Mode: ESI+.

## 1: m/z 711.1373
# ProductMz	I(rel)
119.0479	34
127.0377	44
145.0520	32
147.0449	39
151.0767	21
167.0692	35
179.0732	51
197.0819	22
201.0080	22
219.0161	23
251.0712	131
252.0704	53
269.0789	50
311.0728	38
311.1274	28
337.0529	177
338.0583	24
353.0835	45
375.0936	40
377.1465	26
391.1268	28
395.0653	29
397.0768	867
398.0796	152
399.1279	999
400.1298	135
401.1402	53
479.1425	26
Tentative composition C28H32NaO20+. Estimated probability 0.58. Eluted at 53 s.
Peaks: 251.0712 = C16H11O3+ | 269.0789 = C14H14NaO4+ | 337.0529 = C13H14NaO9+ | 353.0835 = C14H18NaO9+ | 375.0936 = C15H19O11+ | 397.0768 = C17H17O11+

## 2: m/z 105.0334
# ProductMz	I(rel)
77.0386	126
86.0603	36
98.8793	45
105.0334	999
Ion C7H5O+, likely [M+H]+ of C7H4O; structure open. Estimated probability 0.74. Eluted at 51 s.
Peaks: 77.0386 = C6H5+ loss of CO | 105.0334 = C7H5O+ (precursor)
Structure candidates for C7H4O [M+H]+, most likely first: bicyclo[4.1.0]hepta-1,3,5-trien-7-one, O=c1c2ccccc12 (7%) | bicyclo[3.1.0]hexa-1,3,5-triene-2-carbaldehyde, O=Cc1ccc2cc1-2 (4%) | something else (89%)

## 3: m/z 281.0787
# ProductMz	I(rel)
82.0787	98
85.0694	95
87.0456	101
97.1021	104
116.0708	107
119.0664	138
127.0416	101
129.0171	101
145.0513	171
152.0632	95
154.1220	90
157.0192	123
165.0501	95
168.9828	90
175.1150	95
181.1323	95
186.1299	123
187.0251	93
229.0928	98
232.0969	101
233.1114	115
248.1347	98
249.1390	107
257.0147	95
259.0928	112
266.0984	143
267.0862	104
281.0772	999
Tentative composition C15H14NaO4+. This scan alone may not settle the call. Some main peaks are unassigned, so the spectrum may be mixed. Eluted at 56 s.

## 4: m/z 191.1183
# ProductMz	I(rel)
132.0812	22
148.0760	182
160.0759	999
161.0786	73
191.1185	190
[M+H]+ of C11H14N2O, probably N-Methylserotonin, CNCCc1c[nH]c2ccc(O)cc12. Likely class: Indoles and derivatives. Estimated probability 0.78. Eluted at 48 s.
Peaks: 148.0760 = C9H10NO+ loss of C2H5N | 160.0759 = C10H10NO+ loss of CH5N | 191.1185 = C11H15N2O+ (precursor)
Structure candidates for C11H14N2O [M+H]+, most likely first: N-Methylserotonin, CNCCc1c[nH]c2ccc(O)cc12 (78%) | something else (22%)

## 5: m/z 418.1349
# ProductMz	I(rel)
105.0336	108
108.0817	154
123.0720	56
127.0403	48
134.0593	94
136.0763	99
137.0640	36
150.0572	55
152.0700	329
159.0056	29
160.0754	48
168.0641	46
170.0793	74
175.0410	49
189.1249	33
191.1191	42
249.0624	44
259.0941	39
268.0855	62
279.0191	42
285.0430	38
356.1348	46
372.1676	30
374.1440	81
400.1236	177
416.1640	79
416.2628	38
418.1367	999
Ion C17H24NO11+, likely [M+H]+ of C17H23NO11; structure open. Estimated probability 0.75. Eluted at 54 s.
Peaks: 105.0336 = C7H5O+ | 108.0817 = C7H10N+ | 134.0593 = C8H8NO+ | 136.0763 = C8H10NO+ | 152.0700 = C8H10NO2+ | 160.0754 = C10H10NO+ | 249.0624 = C12H11NO5+• | 356.1348 = C16H22NO8+ loss of CH2O3 | 374.1440 = C16H24NO9+ loss of CO2 | 400.1236 = C17H22NO10+ loss of H2O | 418.1367 = C17H24NO11+ (precursor)
Structure candidates for C17H23NO11 [M+H]+, most likely first: Cc1ncc(COC2OC(COC(=O)CC(=O)O)C(O)C(O)C2O)c(CO)c1O (44%) | something else (56%)

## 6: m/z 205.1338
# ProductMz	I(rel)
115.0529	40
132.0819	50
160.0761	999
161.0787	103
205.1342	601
Ion C12H17N2O+, likely [M+H]+ of C12H16N2O; structure open. Likely class: Indoles and derivatives. This scan alone may not settle the call. Estimated probability 0.92. Eluted at 56 s.
Peaks: 132.0819 = C9H10N+ loss of C3H7NO | 160.0761 = C10H10NO+ loss of C2H7N | 205.1342 = C12H17N2O+ (precursor)

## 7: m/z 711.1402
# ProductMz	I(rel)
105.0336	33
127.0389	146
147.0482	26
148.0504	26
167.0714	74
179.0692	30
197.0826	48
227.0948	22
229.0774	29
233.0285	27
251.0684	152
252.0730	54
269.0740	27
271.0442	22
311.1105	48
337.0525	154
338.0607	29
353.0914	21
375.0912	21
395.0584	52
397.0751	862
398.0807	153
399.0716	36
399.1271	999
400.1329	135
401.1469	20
Tentative composition C28H32NaO20+. Estimated probability 0.58. Eluted at 54 s.
Peaks: 127.0389 = C6H7O3+ | 167.0714 = C9H11O3+ | 251.0684 = C14H12NaO3+ | 311.1105 = C13H20NaO7+ | 337.0525 = C13H14NaO9+ | 395.0584 = C15H16NaO11+

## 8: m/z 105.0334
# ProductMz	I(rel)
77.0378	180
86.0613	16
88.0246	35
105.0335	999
Ion formula C7H5O+; adduct and structure open. This scan alone may not settle the call. Estimated probability 0.94. Eluted at 52 s.
Peaks: 77.0378 = C6H5+ loss of CO | 105.0335 = C7H5O+ (precursor)

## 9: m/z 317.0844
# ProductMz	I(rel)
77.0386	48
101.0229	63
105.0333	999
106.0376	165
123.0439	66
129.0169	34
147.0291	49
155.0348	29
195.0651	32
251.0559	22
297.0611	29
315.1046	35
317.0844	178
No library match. No confident formula. Low-mass fragments fit 101.0229 C4H5O3+. Eluted at 53 s.

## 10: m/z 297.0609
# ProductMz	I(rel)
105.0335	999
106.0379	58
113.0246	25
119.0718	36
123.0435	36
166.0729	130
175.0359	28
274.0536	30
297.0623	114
Ion C13H13O8+, likely [M+H]+ of C13H12O8; structure open. This scan alone may not settle the call. Estimated probability 0.77. Eluted at 50 s.
Peaks: 105.0335 = C7H5O+ loss of C6H8O7 | 297.0623 = C13H13O8+ (precursor)

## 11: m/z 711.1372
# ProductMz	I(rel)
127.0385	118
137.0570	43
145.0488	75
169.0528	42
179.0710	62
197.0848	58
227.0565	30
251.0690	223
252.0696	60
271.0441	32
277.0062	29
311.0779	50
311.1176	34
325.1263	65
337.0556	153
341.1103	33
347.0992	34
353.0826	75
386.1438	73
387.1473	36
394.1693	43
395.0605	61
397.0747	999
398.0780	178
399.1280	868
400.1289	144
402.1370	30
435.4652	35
Tentative composition C28H32NaO20+. Estimated probability 0.58. Eluted at 51 s.
Peaks: 127.0385 = C6H7O3+ | 137.0570 = C6H10NaO2+ | 145.0488 = C6H9O4+ | 179.0710 = C10H11O3+ | 251.0690 = C14H12NaO3+ | 325.1263 = C14H22NaO7+ | 337.0556 = C15H13O9+ | 353.0826 = C23H13O4+ | 397.0747 = C15H18NaO11+

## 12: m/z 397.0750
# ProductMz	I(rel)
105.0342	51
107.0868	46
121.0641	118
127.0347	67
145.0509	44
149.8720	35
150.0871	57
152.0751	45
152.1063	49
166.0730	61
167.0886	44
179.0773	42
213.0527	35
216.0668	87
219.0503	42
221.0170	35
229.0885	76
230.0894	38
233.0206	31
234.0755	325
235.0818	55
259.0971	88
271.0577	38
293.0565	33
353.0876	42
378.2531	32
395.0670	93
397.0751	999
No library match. No confident formula. Low-mass fragments fit 145.0509 C7H5N4+. Eluted at 51 s.

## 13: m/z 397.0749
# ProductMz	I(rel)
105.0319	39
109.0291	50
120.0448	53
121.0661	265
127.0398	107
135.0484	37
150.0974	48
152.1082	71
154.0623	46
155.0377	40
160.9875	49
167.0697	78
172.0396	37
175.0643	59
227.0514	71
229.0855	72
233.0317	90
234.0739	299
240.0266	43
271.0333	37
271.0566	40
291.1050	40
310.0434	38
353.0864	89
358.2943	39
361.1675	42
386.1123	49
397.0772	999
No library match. No confident formula. Neutral losses: CO2 to 353.0864. Low-mass fragments fit 127.0398 C6H7O3+, 109.0291 C6H5O2+. Eluted at 52 s.

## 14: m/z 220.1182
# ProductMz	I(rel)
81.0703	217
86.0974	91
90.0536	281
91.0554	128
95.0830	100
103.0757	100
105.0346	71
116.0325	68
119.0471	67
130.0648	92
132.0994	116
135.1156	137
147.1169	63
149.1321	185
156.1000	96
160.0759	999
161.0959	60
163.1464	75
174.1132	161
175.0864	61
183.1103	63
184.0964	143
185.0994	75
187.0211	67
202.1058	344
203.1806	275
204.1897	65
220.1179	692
Tentative composition C9H18NO5+. Eluted at 55 s.

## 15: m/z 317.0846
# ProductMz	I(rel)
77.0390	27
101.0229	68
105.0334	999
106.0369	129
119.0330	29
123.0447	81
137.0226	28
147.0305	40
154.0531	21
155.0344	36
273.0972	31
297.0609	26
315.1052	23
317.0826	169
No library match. No confident formula. Low-mass fragments fit 123.0447 C7H7O2+, 101.0229 C4H5O3+. Eluted at 55 s.

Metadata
Organism: Citrus sinensis
Acquired on: maXis 4G
Preparation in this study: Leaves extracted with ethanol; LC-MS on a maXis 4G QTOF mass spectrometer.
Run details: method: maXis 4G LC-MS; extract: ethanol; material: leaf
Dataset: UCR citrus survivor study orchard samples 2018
